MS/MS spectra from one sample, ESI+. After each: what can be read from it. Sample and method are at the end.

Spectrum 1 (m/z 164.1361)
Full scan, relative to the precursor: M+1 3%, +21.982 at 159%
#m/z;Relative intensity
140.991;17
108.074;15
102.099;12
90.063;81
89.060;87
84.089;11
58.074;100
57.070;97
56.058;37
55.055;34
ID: Neutral losses: C4H8 to 108.074. RT 18.9 min.

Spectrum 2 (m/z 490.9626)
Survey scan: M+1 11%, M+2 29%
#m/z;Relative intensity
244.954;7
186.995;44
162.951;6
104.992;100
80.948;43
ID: Reads as salt cluster ion (C10H15O10ClNa7+). RT 19.2 min.

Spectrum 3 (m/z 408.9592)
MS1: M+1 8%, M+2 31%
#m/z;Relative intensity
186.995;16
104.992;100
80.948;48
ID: Reads as salt cluster ion (C8H12O8ClNa6+). RT 19.2 min.

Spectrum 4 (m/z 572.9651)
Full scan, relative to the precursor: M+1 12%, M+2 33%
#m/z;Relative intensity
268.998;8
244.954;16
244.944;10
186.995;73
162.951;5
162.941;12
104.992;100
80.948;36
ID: Reads as salt cluster ion (C12H18O12ClNa8+). RT 19.2 min.

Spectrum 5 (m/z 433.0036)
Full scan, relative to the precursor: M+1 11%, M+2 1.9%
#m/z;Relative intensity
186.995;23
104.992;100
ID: Reads as salt cluster ion (C10H15O10Na6+). RT 19.5 min.

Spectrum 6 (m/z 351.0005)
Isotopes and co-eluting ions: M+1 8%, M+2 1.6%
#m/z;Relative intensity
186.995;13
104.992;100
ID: Reads as salt cluster ion (C8H12O8Na5+). RT 19.5 min.

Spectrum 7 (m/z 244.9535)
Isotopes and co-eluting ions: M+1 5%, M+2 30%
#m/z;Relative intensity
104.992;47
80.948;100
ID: Likely inorganic or metal-containing ion. RT 19.6 min.

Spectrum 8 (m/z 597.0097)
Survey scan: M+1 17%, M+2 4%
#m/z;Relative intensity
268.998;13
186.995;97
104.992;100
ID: Reads as salt cluster ion (C14H21O14Na8+). RT 19.6 min.

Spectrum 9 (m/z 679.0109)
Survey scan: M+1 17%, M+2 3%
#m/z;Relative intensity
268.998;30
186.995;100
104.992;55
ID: Reads as salt cluster ion (C16H24O16Na9+). RT 19.6 min.

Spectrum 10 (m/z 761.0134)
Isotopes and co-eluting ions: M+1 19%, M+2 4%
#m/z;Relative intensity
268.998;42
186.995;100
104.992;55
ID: Reads as salt cluster ion (C18H27O18Na10+). RT 19.6 min.

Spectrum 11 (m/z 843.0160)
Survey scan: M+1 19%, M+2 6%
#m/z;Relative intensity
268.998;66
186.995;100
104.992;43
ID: Reads as salt cluster ion (C20H30O20Na11+). RT 19.6 min.

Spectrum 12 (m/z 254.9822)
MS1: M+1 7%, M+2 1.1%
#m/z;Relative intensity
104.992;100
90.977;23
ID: Reads as salt cluster ion (C5H7O6Na4+). RT 19.7 min.

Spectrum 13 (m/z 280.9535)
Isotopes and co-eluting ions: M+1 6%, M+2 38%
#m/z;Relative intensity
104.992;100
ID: Candidate ion formulas, none certain: C6H7N2O5P2S+, score 0.09. RT 20.1 min.

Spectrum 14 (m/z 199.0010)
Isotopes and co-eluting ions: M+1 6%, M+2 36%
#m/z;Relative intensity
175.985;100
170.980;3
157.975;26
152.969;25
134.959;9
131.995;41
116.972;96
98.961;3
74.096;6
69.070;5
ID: Likely inorganic or metal-containing ion. RT 20.2 min.

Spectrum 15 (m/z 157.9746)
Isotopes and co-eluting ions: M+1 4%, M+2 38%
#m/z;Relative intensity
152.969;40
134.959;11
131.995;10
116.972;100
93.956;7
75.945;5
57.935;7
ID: Likely inorganic or metal-containing ion. RT 20.2 min.

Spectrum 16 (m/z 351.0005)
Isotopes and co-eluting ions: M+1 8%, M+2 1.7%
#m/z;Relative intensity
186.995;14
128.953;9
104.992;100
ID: Reads as salt cluster ion (C8H12O8Na5+). RT 20.3 min.

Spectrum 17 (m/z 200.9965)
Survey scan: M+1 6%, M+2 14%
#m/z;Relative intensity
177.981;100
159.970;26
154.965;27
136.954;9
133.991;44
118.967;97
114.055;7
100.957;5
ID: Likely inorganic or metal-containing ion. RT 20.3 min.

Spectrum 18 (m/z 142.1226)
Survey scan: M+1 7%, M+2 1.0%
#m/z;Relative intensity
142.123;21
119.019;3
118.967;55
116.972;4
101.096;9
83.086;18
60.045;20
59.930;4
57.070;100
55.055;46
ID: Best ion formula, uncertain: C8H16NO+. RT 20.3 min.
Peaks:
142.123 C8H16NO+ precursor
101.096 C6H13O+ (loss of C2H3N)
83.086 C6H11+ (loss of C2H5NO)
60.045 C2H6NO+ (loss of C6H10)
57.070 C4H9+ (loss of C4H7NO)
55.055 C4H7+ (loss of C4H9NO)

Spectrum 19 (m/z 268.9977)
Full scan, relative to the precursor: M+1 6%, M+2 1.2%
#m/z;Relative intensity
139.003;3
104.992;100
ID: Reads as salt cluster ion (C6H9O6Na4+). A better scan would help confirm this. RT 20.3 min.

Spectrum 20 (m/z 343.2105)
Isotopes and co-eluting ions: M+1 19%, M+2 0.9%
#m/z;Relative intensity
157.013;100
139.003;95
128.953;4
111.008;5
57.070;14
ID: Tentatively tributyl (Z)-prop-1-ene-1,2,3-tricarboxylate, CCCCOC(=O)C=C(CC(=O)OCCCC)C(=O)OCCCC or a related isomer (C18H30O6, [M+H]+). RT 20.5 min.
Peaks:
157.013 C6H5O5+
111.008 C5H3O3+
57.070 C4H9+

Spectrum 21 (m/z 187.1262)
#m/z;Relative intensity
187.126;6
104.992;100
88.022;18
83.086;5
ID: Best ion formula, uncertain: C9H19N2S+. A better scan would help confirm this. Much of the strong signal is not assigned to this ion. The spectrum may be mixed. RT 20.5 min.

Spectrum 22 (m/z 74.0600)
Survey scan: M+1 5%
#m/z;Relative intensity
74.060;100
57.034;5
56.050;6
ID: Likely formula C3H7NO ([M+H]+, ion C3H8NO+). RT 20.6 min.
Peaks:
74.060 C3H8NO+ precursor
57.034 C3H5O+ (loss of NH3)
56.050 C3H6N+ (loss of H2O)
Ranked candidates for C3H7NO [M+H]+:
Aminoacetone, CC(=O)CN, p=0.39
Propanamide, CCC(N)=O, p=0.09
2-aminoprop-2-en-1-ol, C=C(N)CO, p=0.03
something else, p=0.49

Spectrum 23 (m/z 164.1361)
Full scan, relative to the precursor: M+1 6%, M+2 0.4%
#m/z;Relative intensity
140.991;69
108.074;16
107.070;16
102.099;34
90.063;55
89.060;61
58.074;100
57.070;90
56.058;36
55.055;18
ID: Neutral losses: C4H8 to 108.074. RT 20.8 min.

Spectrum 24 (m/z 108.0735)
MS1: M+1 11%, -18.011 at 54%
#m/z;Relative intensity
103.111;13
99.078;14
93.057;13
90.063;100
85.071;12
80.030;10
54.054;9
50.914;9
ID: Best ion formula, uncertain: C4H11O3+. The selected precursor is its M+1 isotope peak. RT 20.9 min.

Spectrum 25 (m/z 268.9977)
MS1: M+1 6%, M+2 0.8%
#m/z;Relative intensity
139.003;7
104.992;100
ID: Candidate ion formulas, none certain: C6H10N2O6PS+, score 0.12. RT 21.3 min.

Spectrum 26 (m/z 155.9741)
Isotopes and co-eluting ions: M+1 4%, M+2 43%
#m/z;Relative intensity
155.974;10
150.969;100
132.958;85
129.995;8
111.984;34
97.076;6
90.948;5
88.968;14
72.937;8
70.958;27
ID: Likely inorganic or metal-containing ion. RT 21.3 min.

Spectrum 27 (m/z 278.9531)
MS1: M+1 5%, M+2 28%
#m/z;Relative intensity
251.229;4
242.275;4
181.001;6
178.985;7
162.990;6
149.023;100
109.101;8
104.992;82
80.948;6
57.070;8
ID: Small ions: 57.070 C4H9+. RT 21.3 min.

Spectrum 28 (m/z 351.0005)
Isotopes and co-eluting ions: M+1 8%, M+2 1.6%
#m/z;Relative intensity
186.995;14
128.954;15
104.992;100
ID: Reads as salt cluster ion (C8H12O8Na5+). RT 21.3 min.

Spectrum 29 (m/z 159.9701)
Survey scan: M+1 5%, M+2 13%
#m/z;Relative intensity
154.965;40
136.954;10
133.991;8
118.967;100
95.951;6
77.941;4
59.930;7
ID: Likely inorganic or metal-containing ion. RT 21.4 min.

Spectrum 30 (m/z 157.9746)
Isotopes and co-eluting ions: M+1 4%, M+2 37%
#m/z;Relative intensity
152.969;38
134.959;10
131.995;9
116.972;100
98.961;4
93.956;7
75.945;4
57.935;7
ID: Likely inorganic or metal-containing ion. RT 21.5 min.

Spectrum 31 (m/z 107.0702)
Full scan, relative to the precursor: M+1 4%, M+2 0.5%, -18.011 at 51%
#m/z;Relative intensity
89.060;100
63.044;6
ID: Composition C4H11O3+; not identified further. RT 21.8 min.
Peaks:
89.060 C4H9O2+ (loss of H2O)
63.044 C2H7O2+ (loss of C2H4O)
Ranked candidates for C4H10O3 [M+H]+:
Diethylene glycol, OCCOCCO, p=0.30
1,2,4-Butanetriol, OCCC(O)CO, p=0.10
3-methoxypropane-1,2-diol, COCC(O)CO, p=0.04
something else, p=0.56

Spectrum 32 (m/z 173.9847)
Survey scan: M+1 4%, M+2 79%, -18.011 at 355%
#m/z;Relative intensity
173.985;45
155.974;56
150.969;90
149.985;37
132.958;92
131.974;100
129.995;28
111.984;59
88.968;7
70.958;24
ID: Likely inorganic or metal-containing ion. RT 21.8 min.

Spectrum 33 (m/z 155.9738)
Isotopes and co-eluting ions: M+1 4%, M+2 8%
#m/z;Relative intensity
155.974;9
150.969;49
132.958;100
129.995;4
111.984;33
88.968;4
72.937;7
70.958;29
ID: Likely inorganic or metal-containing ion. RT 21.9 min.

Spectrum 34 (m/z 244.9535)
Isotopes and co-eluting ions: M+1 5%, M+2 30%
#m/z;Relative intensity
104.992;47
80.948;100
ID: Likely inorganic or metal-containing ion. RT 22.0 min.

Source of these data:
Acquired on: Thermo Exactive Plus Orbitrap
This injection: run type: blank; method: HILIC, positive mode
Project: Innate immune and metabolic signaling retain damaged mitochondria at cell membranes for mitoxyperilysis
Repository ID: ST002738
